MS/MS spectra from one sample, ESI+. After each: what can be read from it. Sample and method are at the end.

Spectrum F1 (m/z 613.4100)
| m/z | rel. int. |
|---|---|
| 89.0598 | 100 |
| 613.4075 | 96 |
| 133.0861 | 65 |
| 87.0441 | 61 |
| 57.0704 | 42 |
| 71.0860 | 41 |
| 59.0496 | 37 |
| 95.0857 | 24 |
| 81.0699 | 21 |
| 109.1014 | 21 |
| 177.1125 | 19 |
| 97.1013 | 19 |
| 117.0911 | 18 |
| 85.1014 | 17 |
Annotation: Ion C35H58NaO7+, likely [M+Na]+ of C35H58O7; structure open. This ion alone may not settle the call. Confidence 0.72. Observed at 5.3 min.
Peak assignments: 57.0704 C4H9+ | 59.0496 C3H7O+ | 71.0860 C5H11+ | 81.0699 C6H9+ | 85.1014 C6H13+ | 87.0441 C4H7O2+ | 95.0857 C7H11+ | 97.1013 C7H13+ | 109.1014 C8H13+ | 117.0911 C6H13O2+ | 613.4075 C35H58NaO7+ (precursor)

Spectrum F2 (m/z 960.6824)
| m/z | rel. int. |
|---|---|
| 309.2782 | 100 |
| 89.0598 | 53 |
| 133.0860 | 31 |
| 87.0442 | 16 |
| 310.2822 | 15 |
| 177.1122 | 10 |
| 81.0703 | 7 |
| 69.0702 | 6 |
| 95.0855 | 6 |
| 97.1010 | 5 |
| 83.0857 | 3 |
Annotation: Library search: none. No formula scored well. Low-mass fragments fit 97.1010 C7H13+, 95.0855 C7H11+, 89.0598 C4H9O2+, 87.0442 C4H7O2+, 81.0703 C6H9+, 69.0702 C5H9+. Often a marker: 89.0598 (polyethylene glycol unit); isomers are possible. Observed at 5.2 min.

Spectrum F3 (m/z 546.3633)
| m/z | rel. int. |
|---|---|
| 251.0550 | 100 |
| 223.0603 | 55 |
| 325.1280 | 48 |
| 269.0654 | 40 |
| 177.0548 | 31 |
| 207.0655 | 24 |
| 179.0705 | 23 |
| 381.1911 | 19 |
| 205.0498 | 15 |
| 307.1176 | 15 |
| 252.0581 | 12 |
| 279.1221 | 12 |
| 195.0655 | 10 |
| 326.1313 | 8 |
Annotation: Ion C28H52NO9+, likely [M+NH4]+ of C28H48O9; structure open. Confidence 0.88. Observed at 5.2 min.
Peak assignments: 177.0548 C10H9O3+ | 179.0705 C10H11O3+ | 195.0655 C10H11O4+ | 205.0498 C11H9O4+ | 207.0655 C11H11O4+ | 223.0603 C11H11O5+ | 251.0550 C12H11O6+ | 269.0654 C12H13O7+ | 279.1221 C15H19O5+

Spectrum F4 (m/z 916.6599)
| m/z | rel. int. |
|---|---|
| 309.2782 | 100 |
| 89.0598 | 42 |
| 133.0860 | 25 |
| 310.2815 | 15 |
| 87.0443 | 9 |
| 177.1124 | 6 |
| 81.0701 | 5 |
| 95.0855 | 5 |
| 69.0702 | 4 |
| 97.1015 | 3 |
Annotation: Likely CCCCCCCCC=CCCCCCCCC(=O)OCCOCCOCCOCCOCCOCCOCCOCCOCCOCCOCCOCCOCCOCCO or a close isomer (C46H90O16, [M+NH4]+). Confidence 0.74. Observed at 5.2 min.
Chance of each structure for C46H90O16 [M+NH4]+: CCCCCCCCC=CCCCCCCCC(=O)OCCOCCOCCOCCOCCOCCOCCOCCOCCOCCOCCOCCOCCOCCO (0.74) | not listed (0.26)
Peak assignments: 81.0701 C6H9+ | 87.0443 C4H7O2+ | 89.0598 C4H9O2+ | 95.0855 C7H11+ | 133.0860 C6H13O3+ | 177.1124 C8H17O4+ | 309.2782 C20H37O2+

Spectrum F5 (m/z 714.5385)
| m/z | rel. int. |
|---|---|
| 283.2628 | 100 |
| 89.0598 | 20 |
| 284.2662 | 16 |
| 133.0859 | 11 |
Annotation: Likely CCCCCCCCCCCCCCCC(=O)OCCOCCOCCOCCOCCOCCOCCOCCOCCOCCO or a close isomer (C36H72O12, [M+NH4]+). Class: Fatty Acyls. Confidence 0.73. Observed at 5.2 min.
Chance of each structure for C36H72O12 [M+NH4]+: CCCCCCCCCCCCCCCC(=O)OCCOCCOCCOCCOCCOCCOCCOCCOCCOCCO (0.73) | not listed (0.27)
Peak assignments: 89.0598 C4H9O2+ | 133.0859 C6H13O3+ | 283.2628 C18H35O2+

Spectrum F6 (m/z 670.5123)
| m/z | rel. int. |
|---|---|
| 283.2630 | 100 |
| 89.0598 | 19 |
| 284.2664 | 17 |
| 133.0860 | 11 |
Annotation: Likely CCCCCCCCCCCCCCCC(=O)OCCOCCOCCOCCOCCOCCOCCOCCOCCO or a close isomer (C34H68O11, [M+NH4]+). Class: Fatty Acyls. Confidence 0.70. Observed at 5.2 min.
Chance of each structure for C34H68O11 [M+NH4]+: CCCCCCCCCCCCCCCC(=O)OCCOCCOCCOCCOCCOCCOCCOCCOCCO (0.70) | not listed (0.30)
Peak assignments: 89.0598 C4H9O2+ | 133.0860 C6H13O3+ | 283.2630 C18H35O2+

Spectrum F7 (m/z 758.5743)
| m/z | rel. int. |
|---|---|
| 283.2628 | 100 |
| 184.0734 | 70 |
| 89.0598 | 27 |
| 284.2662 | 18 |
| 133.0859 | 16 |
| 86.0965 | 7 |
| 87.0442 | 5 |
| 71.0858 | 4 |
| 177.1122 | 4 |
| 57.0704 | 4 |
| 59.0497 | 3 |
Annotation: Best ion formula, uncertain: C42H81NO8P+. Class: Glycerophospholipids. A better scan would help confirm this. Confidence 0.81. Observed at 5.2 min.
Peak assignments: 86.0965 C5H12N+ | 87.0442 C4H7O2+ | 184.0734 C5H15NO4P+ | 283.2628 C18H35O2+

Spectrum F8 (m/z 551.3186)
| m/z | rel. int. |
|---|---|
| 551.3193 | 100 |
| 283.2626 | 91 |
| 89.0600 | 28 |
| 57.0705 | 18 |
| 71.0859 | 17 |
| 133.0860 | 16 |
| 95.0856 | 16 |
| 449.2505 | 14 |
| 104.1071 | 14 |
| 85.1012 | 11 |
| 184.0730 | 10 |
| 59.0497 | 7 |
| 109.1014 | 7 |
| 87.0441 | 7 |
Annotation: Ion C28H48NaO9+, likely [M+Na]+ of C28H48O9; structure open. Confidence 0.72. Observed at 5.2 min.
Peak assignments: 57.0705 C4H9+ | 59.0497 C3H7O+ | 71.0859 C5H11+ | 85.1012 C6H13+ | 87.0441 C4H7O2+ | 89.0600 C4H9O2+ | 95.0856 C7H11+ | 109.1014 C8H13+ | 133.0860 C6H13O3+ | 184.0730 C9H12O4+• | 283.2626 C18H35O2+ | 551.3193 C28H48NaO9+ (precursor)

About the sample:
Sample origin: Homo sapiens
Acquired on: Q Exactive
Study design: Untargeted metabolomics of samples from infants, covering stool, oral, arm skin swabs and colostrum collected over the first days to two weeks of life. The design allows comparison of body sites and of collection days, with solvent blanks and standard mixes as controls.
Time: day 3
Material: feces
Method: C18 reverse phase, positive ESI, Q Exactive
Extract: ethanol-water (9:1)
MassIVE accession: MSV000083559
